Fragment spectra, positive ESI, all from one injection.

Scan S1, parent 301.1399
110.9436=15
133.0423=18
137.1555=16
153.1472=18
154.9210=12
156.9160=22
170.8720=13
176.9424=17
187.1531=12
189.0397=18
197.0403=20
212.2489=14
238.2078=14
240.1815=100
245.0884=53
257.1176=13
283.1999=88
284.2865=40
Tentative composition C16H22NaO4+. This scan alone may not settle the call. RT = 25.8 min

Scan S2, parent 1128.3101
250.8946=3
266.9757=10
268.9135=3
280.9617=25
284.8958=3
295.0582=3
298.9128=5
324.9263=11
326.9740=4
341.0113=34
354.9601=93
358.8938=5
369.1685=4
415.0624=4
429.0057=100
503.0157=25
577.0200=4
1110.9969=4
Likely siloxane background ion. This scan alone may not settle the call. Estimated probability 0.93. RT = 25.5 min

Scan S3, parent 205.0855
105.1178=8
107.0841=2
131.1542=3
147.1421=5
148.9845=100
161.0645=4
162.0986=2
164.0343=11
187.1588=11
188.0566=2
Tentative composition C12H13O3+. This scan alone may not settle the call. Some main peaks are unassigned, so the spectrum may be mixed. RT = 25.6 min

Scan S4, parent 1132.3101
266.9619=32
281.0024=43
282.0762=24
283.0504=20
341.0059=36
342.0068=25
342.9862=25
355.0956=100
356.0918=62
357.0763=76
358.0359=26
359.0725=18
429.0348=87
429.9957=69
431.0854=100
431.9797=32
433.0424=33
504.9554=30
Likely siloxane background ion. This scan alone may not settle the call. Estimated probability 0.93. RT = 25.5 min

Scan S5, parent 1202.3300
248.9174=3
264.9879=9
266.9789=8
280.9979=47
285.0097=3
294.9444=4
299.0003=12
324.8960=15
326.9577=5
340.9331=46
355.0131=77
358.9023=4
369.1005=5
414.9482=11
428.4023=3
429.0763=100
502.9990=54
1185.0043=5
Likely siloxane background ion. This scan alone may not settle the call. Estimated probability 0.93. RT = 25.8 min

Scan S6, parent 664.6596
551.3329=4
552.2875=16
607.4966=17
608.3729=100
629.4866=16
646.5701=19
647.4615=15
Composition C43H86NO3+; not identified further. This scan alone may not settle the call. Some main peaks are unassigned, so the spectrum may be mixed. RT = 25.6 min

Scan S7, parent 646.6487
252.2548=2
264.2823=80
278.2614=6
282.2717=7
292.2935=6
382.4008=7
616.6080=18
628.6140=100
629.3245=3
A weak lead: Cer 43:1;O2, C43H85NO3, [M+H-H2O]+. This scan alone may not settle the call. Estimated probability 0.65. RT = 25.6 min

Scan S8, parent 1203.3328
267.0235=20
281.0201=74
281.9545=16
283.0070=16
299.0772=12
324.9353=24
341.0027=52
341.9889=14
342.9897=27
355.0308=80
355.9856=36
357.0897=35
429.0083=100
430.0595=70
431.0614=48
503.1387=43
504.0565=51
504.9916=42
Likely siloxane background ion. This scan alone may not settle the call. Estimated probability 0.93. RT = 25.8 min

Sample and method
Species: Homo sapiens
Acquired on: LTQ Velos ETD
Study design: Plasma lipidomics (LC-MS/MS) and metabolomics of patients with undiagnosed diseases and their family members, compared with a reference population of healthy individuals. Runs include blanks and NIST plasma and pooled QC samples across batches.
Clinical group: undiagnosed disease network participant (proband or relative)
Method: LC-MS/MS lipidomics, positive mode
Material: blood plasma
Study: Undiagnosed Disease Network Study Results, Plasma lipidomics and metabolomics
